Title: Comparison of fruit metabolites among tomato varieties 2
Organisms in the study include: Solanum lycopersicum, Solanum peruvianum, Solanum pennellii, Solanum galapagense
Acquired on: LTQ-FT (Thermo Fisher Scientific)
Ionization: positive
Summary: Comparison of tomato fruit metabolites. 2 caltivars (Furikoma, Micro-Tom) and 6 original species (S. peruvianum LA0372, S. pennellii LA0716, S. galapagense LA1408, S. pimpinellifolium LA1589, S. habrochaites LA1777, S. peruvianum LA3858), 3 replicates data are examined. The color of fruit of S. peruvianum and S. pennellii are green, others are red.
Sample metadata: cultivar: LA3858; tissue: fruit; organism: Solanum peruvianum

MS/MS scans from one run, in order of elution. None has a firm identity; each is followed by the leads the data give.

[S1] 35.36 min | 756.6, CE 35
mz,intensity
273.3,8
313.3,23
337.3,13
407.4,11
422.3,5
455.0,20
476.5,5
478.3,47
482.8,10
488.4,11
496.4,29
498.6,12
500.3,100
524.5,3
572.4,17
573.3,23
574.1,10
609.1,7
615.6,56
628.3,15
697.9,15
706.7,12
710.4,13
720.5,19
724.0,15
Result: Best ion formula, uncertain: C42H79NO8P+. (p = 0.57)

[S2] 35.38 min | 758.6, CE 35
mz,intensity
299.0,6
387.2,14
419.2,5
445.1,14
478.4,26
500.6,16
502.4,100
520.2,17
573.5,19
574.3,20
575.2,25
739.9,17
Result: Best ion formula, uncertain: C42H81NO8P+. A better scan would help confirm this. (p = 0.73)

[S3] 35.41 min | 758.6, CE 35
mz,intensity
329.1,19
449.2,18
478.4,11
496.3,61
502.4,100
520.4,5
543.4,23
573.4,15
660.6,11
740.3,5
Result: Best ion formula, uncertain: C42H81NO8P+. A better scan would help confirm this.
